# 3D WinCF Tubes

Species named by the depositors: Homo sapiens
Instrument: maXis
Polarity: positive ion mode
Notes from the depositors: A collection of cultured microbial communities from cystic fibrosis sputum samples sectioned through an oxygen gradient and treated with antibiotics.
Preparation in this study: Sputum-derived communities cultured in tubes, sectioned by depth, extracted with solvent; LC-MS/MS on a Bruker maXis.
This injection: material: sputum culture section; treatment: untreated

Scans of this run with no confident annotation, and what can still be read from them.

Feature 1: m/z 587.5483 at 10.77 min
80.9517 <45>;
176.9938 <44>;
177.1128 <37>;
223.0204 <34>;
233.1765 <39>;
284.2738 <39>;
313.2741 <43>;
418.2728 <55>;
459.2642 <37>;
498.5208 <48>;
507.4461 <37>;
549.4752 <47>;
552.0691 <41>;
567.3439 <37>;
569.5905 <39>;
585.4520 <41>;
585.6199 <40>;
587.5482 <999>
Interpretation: The ion is C36H72N2NaO2+. This ion alone may not settle the call.

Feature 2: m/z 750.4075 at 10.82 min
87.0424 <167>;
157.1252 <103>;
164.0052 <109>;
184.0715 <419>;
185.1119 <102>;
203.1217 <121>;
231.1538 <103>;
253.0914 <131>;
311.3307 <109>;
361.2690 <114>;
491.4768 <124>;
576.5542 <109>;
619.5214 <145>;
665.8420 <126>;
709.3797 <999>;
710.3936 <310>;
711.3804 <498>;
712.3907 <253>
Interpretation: By mass alone: 87.0424 C4H7O2+. No confident formula. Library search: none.

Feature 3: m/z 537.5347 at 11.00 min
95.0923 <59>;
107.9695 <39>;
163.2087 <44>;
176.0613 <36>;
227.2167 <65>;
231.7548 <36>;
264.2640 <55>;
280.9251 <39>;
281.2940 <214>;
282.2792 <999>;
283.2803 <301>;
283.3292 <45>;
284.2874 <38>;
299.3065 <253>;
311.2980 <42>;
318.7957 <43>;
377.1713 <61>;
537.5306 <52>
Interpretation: Tentatively N-[2-(hexadecanoylamino)ethyl]hexadecanamide, CCCCCCCCCCCCCCCC(=O)NCCNC(=O)CCCCCCCCCCCCCCC or a related isomer (C34H68N2O2, [M+H]+). Likely class: Fatty Acyls.
Peaks:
  281.2940 C18H37N2+
  282.2792 C18H36NO+
  299.3065 C18H39N2O+
  537.5306 C34H69N2O2+ precursor
Candidates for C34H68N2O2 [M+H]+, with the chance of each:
  N-[2-(hexadecanoylamino)ethyl]hexadecanamide, CCCCCCCCCCCCCCCC(=O)NCCNC(=O)CCCCCCCCCCCCCCC: 68%
  none of these: 32%

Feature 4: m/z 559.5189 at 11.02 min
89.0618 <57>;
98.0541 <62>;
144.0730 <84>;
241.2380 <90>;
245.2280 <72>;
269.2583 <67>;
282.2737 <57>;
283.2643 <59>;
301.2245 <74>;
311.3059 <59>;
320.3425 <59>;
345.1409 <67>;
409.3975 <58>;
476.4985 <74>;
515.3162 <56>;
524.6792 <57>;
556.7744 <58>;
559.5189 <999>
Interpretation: Ion formula probably C34H68N2NaO2+. This ion alone may not settle the call.

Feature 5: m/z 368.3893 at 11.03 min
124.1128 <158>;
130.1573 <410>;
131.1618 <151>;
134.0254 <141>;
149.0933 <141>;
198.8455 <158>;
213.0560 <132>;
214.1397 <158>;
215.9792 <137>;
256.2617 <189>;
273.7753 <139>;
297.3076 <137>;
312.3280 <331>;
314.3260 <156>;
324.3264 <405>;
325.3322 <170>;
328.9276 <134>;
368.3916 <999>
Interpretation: Losses from the precursor: C4H8 to 312.3280. By mass alone: 130.1573 C8H20N+, 124.1128 C8H14N+. No confident formula. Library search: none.

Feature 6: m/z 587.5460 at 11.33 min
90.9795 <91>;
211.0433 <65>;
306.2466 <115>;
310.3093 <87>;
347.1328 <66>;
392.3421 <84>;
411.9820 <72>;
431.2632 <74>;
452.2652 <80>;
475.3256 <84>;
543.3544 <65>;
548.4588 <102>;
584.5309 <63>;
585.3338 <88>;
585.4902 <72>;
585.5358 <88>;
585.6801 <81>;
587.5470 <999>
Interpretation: Ion formula probably C36H72N2NaO2+. This ion alone may not settle the call.

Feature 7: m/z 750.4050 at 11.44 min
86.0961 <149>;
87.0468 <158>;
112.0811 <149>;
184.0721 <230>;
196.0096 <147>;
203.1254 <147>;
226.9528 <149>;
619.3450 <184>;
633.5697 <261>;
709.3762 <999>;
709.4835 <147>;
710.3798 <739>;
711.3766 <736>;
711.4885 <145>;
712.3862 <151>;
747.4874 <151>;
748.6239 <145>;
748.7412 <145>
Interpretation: By mass alone: 86.0961 C5H12N+. Tentative formulas, best first: C39H60NO13+ 0.08. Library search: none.

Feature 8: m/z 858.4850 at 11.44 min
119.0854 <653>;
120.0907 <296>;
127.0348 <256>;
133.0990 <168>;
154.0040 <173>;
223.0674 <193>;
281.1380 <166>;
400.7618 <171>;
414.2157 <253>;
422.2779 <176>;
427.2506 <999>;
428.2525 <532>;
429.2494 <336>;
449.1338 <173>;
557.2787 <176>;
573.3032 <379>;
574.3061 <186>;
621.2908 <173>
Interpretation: By mass alone: 119.0854 C9H11+. No confident formula. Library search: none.

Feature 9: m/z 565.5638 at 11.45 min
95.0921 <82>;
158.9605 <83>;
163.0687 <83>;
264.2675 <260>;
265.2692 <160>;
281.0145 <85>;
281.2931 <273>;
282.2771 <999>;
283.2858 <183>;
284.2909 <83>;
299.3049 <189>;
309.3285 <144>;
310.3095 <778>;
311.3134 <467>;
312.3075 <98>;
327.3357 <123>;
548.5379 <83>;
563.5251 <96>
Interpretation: Tentatively N-[2-(hexadecanoylamino)ethyl]octadecanamide, CCCCCCCCCCCCCCCCCC(=O)NCCNC(=O)CCCCCCCCCCCCCCC or a related isomer (C36H72N2O2, [M+H]+). This scan alone may not settle the call.
Peaks:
  264.2675 C18H34N+
  281.2931 C18H37N2+
  282.2771 C18H36NO+
  299.3049 C18H39N2O+
  310.3095 C20H40NO+
  327.3357 C20H43N2O+
  548.5379 C36H70NO2+ loss of NH3
Candidates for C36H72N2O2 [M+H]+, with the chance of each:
  N-[2-(hexadecanoylamino)ethyl]octadecanamide, CCCCCCCCCCCCCCCCCC(=O)NCCNC(=O)CCCCCCCCCCCCCCC: 69%
  none of these: 31%

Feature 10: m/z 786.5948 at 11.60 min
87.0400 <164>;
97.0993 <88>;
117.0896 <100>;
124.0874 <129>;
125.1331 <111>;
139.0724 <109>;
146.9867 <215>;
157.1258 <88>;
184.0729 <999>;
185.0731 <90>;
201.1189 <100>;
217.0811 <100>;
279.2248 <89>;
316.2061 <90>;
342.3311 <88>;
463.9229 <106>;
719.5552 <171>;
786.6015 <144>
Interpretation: Ion formula probably C44H85NO8P+.
Peaks:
  117.0896 C6H13O2+
  125.1331 C9H17+
  217.0811 C6H18O6P+
  316.2061 C23H26N+
  719.5552 C40H80O8P+ loss of C4H5N
  786.6015 C44H85NO8P+ precursor

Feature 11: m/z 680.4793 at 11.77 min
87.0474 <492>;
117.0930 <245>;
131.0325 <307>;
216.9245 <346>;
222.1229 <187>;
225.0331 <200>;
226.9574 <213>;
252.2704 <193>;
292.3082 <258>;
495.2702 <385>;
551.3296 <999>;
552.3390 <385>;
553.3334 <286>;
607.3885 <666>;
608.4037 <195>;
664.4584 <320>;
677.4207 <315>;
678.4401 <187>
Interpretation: Ion formula probably C42H67NO4P+. The call may need more than this one scan.

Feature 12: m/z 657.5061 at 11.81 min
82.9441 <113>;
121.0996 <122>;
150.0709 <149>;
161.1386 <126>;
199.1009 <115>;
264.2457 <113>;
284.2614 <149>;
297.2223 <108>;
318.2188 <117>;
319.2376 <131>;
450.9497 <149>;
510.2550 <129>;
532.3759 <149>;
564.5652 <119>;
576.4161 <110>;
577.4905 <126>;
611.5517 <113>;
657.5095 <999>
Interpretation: Ion formula probably C39H70NaO6+. This ion alone may not settle the call.

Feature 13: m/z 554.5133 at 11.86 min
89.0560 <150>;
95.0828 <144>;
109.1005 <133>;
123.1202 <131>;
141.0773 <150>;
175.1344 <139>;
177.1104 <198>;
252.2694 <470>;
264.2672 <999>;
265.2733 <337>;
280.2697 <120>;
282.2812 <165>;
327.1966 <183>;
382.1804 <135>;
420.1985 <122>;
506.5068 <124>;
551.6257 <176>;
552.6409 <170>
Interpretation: Likely the lipid Cer 34:1;O3 (C34H67NO4, [M+H]+).

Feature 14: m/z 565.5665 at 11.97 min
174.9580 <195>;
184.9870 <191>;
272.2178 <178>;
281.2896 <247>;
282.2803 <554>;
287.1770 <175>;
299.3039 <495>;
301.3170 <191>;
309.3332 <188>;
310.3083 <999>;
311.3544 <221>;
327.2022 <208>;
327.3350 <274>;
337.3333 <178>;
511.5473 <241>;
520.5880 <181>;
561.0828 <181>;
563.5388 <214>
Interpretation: Ion formula probably C36H73N2O2+. Much of the strong signal is not assigned to this ion.

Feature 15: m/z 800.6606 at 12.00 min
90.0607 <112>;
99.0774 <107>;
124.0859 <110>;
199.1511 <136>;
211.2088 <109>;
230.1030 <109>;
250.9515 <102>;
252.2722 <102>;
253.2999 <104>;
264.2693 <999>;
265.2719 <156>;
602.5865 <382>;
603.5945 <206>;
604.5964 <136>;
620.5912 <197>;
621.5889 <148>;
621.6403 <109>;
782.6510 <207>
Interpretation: Ion C46H90NO9+, likely [M+H]+ of C46H89NO9; structure open. Likely class: Sphingolipids.
Peaks:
  230.1030 C10H16NO5+
  264.2693 C18H34N+
  602.5865 C40H76NO2+ loss of C6H14O7
  604.5964 C40H78NO2+ loss of C6H12O7
  620.5912 C40H78NO3+ loss of C6H12O6
  782.6510 C46H88NO8+ loss of H2O

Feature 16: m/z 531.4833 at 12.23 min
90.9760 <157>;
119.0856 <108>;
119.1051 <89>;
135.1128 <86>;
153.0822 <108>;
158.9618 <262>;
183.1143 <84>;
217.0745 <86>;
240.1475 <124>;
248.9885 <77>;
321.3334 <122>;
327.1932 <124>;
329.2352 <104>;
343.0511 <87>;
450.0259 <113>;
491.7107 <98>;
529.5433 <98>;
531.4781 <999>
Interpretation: By mass alone: 119.1051 C6H15O2+, 119.0856 C9H11+. No confident formula. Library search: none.

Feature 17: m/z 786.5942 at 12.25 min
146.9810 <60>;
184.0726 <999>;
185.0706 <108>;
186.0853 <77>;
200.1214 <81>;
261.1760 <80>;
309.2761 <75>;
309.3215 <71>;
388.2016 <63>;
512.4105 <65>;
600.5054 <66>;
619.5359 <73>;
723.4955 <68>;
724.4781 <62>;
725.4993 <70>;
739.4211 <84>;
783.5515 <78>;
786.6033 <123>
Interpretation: Ion formula probably C44H85NO8P+.
Peaks:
  309.2761 C20H37O2+
  600.5054 C35H71NO4P+ loss of C9H14O4
  786.6033 C44H85NO8P+ precursor

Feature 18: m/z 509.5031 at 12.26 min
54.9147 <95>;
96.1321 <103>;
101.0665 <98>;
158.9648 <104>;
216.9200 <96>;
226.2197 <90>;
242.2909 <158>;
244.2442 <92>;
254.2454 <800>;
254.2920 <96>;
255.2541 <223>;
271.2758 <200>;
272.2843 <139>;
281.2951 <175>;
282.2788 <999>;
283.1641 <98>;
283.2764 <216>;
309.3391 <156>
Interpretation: Tentative formulas, best first: C32H65N2O2+ 0.30. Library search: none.

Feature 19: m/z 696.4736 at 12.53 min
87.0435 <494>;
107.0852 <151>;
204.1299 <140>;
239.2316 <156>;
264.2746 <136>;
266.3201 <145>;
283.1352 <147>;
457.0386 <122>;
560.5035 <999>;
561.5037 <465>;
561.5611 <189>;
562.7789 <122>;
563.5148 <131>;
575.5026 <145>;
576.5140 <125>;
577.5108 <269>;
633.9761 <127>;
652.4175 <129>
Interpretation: By mass alone: 107.0852 C8H11+, 87.0435 C4H7O2+. No confident formula. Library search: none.

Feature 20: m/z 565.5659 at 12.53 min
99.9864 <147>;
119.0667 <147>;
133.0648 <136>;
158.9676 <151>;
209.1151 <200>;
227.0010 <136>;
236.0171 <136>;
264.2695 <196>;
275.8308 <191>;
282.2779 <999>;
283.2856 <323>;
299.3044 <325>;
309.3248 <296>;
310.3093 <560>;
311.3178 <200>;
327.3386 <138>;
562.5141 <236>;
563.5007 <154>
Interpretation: Ion formula probably C36H73N2O2+.

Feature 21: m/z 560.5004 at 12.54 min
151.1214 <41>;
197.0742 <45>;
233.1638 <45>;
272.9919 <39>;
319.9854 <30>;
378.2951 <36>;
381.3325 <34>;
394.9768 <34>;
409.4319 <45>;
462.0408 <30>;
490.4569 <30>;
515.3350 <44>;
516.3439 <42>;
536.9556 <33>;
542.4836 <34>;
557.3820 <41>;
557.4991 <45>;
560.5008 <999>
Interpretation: The ion is C34H67NNaO3+. This ion alone may not settle the call.

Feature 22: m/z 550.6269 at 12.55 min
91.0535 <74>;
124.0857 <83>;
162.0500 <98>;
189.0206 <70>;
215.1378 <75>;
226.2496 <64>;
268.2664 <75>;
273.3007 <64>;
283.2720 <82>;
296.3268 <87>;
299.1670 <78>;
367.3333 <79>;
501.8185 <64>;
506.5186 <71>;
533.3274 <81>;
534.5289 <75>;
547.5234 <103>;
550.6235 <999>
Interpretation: Ion formula probably C38H80N+.

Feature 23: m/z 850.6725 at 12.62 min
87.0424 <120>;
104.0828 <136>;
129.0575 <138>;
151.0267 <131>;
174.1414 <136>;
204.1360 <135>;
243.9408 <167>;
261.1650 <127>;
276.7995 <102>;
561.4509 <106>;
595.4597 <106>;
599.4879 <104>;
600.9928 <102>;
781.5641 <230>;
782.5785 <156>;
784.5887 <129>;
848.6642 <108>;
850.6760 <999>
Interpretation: The ion is C48H93NNaO9+. This ion alone may not settle the call.

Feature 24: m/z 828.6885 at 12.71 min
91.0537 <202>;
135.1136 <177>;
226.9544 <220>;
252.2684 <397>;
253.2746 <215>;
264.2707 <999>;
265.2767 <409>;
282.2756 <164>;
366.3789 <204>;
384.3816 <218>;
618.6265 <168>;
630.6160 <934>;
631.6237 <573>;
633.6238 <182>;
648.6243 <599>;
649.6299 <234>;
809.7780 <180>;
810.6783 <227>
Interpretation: Ion formula probably C48H94NO9+.
Peaks:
  91.0537 C7H7+
  252.2684 C17H34N+
  384.3816 C24H50NO2+
  630.6160 C42H80NO2+ loss of C6H14O7
  648.6243 C42H82NO3+ loss of C6H12O6
  810.6783 C48H92NO8+ loss of H2O

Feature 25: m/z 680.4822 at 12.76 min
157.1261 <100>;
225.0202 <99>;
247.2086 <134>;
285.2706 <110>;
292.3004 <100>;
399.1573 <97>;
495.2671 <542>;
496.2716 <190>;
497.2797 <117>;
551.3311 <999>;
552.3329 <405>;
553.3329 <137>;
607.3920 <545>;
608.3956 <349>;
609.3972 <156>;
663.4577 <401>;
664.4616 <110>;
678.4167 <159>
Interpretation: [M+NH4]+ of C42H63O4P, probably Tris(2,4-di-tert-butylphenyl)phosphate, CC(C)(C)c1ccc(OP(=O)(Oc2ccc(C(C)(C)C)cc2C(C)(C)C)Oc2ccc(C(C)(C)C)cc2C(C)(C)C)c(C(C)(C)C)c1. Likely class: Organic phosphoric acids and derivatives. This scan alone may not settle the call.
Peaks:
  292.3004 C20H38N+
  495.2671 C30H40O4P+ loss of C12H27N
  497.2797 C30H42O4P+ loss of C12H25N
  551.3311 C34H48O4P+ loss of C8H19N
  607.3920 C38H56O4P+ loss of C4H11N
Candidates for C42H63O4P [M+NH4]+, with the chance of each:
  Tris(2,4-di-tert-butylphenyl)phosphate, CC(C)(C)c1ccc(OP(=O)(Oc2ccc(C(C)(C)C)cc2C(C)(C)C)Oc2ccc(C(C)(C)C)cc2C(C)(C)C)c(C(C)(C)C)c1: 75%
  none of these: 25%
